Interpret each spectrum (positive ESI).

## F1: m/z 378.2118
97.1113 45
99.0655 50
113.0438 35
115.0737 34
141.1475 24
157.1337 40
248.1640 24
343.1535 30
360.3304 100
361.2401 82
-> Best ion formula, uncertain: C17H32NO8+. A better scan would help confirm this. Elutes at 9.8 min.

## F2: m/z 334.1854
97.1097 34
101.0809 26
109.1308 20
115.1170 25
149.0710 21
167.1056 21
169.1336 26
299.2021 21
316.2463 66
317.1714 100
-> The ion is C15H28NO7+. A better scan would help confirm this. Elutes at 8.5 min.

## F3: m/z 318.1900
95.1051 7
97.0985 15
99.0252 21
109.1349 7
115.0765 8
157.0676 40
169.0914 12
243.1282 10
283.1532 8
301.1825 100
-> The ion is C15H28NO6+. A better scan would help confirm this. Some main peaks are unassigned, so the spectrum may be mixed. Elutes at 8.6 min.

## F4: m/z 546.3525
104.1068 2
146.9819 100 C2H5NaO4P+
341.3051 67 C21H41O3+
363.2872 3
487.2792 93 C23H45NaO7P+
546.3535 19 C26H54NNaO7P+ (precursor)
-> Probably LPC 18:0, C26H54NO7P, as [M+Na]+. Elutes at 8.8 min.

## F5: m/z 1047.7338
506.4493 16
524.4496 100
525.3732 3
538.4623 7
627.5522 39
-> The ion is C52H109N2O14P2+. A better scan would help confirm this. Some main peaks are unassigned, so the spectrum may be mixed. Elutes at 9.1 min.

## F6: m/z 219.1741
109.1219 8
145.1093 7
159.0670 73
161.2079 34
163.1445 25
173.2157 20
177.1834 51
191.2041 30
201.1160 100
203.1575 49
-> Best ion formula, uncertain: C15H23O+. A better scan would help confirm this. Some main peaks are unassigned, so the spectrum may be mixed. Elutes at 9.3 min.

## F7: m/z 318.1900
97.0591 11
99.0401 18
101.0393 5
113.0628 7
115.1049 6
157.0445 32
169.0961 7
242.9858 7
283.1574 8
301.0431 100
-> The ion is C15H28NO6+. A better scan would help confirm this. Some main peaks are unassigned, so the spectrum may be mixed. Elutes at 9.3 min.

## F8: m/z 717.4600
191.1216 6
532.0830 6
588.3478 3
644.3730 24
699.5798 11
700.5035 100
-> Best ion formula, uncertain: C42H61N4O6+. A better scan would help confirm this. Some main peaks are unassigned, so the spectrum may be mixed. Elutes at 10.9 min.

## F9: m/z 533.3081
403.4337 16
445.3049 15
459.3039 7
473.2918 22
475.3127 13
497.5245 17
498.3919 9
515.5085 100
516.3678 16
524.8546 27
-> Best ion formula, uncertain: C28H46NaO8+. Elutes at 9.5 min.

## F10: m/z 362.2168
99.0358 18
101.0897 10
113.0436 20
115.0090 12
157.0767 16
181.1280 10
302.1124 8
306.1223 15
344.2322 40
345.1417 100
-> The ion is C17H32NO7+. A better scan would help confirm this. Elutes at 10.6 min.

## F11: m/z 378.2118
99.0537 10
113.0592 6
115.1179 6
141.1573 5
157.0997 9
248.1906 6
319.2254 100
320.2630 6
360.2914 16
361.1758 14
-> Best ion formula, uncertain: C17H32NO8+. A better scan would help confirm this. Some main peaks are unassigned, so the spectrum may be mixed. Elutes at 8.2 min.

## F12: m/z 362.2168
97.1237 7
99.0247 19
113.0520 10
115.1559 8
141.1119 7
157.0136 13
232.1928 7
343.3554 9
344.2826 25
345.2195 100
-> The ion is C17H32NO7+. A better scan would help confirm this. Elutes at 8.5 min.

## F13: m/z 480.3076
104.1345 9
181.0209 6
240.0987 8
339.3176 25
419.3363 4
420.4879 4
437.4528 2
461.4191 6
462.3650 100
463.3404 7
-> The ion is C23H47NO7P+. A better scan would help confirm this. Elutes at 8.2 min.

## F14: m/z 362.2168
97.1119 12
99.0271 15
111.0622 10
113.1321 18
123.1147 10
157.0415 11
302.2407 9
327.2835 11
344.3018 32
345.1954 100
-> The ion is C17H32NO7+. A better scan would help confirm this. Elutes at 9.8 min.

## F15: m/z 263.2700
104.9922 15
109.1008 3
123.0805 4
132.1383 100 C7H18NO+
203.1067 4
217.1221 3
217.1590 5
245.1169 4
245.1535 9
245.2262 6
-> Best ion formula, uncertain: C14H35N2O2+. Elutes at 9.8 min.

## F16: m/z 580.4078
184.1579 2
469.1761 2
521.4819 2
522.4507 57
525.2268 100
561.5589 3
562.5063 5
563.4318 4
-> Best ion formula, uncertain: C28H59N3O7P+. A better scan would help confirm this. Some main peaks are unassigned, so the spectrum may be mixed. Elutes at 7.9 min.

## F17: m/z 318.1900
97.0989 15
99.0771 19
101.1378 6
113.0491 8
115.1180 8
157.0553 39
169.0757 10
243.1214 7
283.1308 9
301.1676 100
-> Best ion formula, uncertain: C15H28NO6+. A better scan would help confirm this. Elutes at 11.0 min.

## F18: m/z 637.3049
337.0238 7 C11H15O8P2+
393.0865 16 C15H23O8P2+
469.1182 5 C21H27O8P2+
525.1807 38 C25H35O8P2+
581.2427 100 C29H43O8P2+
637.3059 13 C33H51O8P2+ (precursor)
-> Best ion formula, uncertain: C33H51O8P2+. This ion alone may not settle the call. Elutes at 7.9 min.

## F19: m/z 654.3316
181.0260 11 C5H10O5P+
184.0733 20 C5H15NO4P+
313.1195 15 C15H22O5P+
369.1822 88 C19H30O5P+
525.1804 18 C25H35O8P2+
542.2073 27 C25H38NO8P2+
581.2424 67 C29H43O8P2+
598.2695 98 C29H46NO8P2+
637.3056 63 C33H51O8P2+
654.3316 100 C33H54NO8P2+ (precursor)
-> Best ion formula, uncertain: C33H54NO8P2+. A better scan would help confirm this. Elutes at 7.9 min.

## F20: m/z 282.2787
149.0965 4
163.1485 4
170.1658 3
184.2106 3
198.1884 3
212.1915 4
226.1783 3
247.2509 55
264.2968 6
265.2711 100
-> The ion is C18H36NO+. A better scan would help confirm this. Some main peaks are unassigned, so the spectrum may be mixed. Elutes at 9.7 min.

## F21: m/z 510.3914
104.1069 100 C5H14NO+
124.9998 4
184.0734 21 C5H15NO4P+
510.3915 61 C26H57NO6P+ (precursor)
-> Probably LPC O-18:0, C26H56NO6P, as [M+H]+. Elutes at 10.1 min.

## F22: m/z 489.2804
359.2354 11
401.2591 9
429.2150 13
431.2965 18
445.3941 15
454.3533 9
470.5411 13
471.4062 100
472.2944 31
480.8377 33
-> Best ion formula, uncertain: C26H42NaO7+. A better scan would help confirm this. Elutes at 9.4 min.

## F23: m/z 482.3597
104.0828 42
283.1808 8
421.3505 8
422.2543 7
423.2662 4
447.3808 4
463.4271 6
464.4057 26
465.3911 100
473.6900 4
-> The ion is C24H53NO6P+. A better scan would help confirm this. Elutes at 8.4 min.

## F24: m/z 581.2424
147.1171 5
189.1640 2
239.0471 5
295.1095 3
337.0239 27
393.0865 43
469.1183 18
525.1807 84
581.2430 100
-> Candidate ion formulas, none certain: C29H43O8P2+ 0.15. Neutral losses: C4H8 to 525.1807. Small ions: 147.1171 C11H15+. Elutes at 8.0 min.

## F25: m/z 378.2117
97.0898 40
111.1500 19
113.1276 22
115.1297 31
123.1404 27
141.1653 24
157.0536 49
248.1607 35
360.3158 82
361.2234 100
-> Unassigned. Elutes at 9.1 min.

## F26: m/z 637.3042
337.0236 7 C11H15O8P2+
393.0862 17 C15H23O8P2+
469.1175 4 C21H27O8P2+
525.1802 38 C25H35O8P2+
581.2423 100 C29H43O8P2+
637.3053 23 C33H51O8P2+ (precursor)
-> Tentatively CC(C)(C)c1ccc(OP2(=O)OCC3(CO2)COP(=O)(Oc2ccc(C(C)(C)C)cc2C(C)(C)C)OC3)c(C(C)(C)C)c1 (C33H50O8P2, [M+H]+). A better scan would help confirm this. Elutes at 8.4 min.
Structure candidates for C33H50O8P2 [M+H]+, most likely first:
  CC(C)(C)c1ccc(OP2(=O)OCC3(CO2)COP(=O)(Oc2ccc(C(C)(C)C)cc2C(C)(C)C)OC3)c(C(C)(C)C)c1, p=0.56
  none of these, p=0.44

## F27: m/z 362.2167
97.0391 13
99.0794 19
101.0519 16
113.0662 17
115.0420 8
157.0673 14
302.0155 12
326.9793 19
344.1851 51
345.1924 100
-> The ion is C17H32NO7+. A better scan would help confirm this. Elutes at 9.3 min.

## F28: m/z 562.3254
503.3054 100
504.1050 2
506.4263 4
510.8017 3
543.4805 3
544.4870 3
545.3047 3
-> The ion is C26H54KNO7P+. A better scan would help confirm this. Some main peaks are unassigned, so the spectrum may be mixed. Elutes at 9.2 min.

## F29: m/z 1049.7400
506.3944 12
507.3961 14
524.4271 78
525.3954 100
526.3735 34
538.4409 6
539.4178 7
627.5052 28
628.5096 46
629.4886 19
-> Best ion formula, uncertain: C52H109N2O14P2+. The selected precursor is its M+2 isotope peak. Elutes at 9.2 min.

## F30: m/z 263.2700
104.9922 14
123.0805 3
132.1383 100 C7H18NO+
137.0963 3
203.1070 4
217.1588 4
245.1174 5
245.1537 9
245.1898 4
245.2262 5
-> Best ion formula, uncertain: C14H35N2O2+. Elutes at 10.5 min.

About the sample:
Source: Homo sapiens
MS platform: LTQ Velos ETD
Preparation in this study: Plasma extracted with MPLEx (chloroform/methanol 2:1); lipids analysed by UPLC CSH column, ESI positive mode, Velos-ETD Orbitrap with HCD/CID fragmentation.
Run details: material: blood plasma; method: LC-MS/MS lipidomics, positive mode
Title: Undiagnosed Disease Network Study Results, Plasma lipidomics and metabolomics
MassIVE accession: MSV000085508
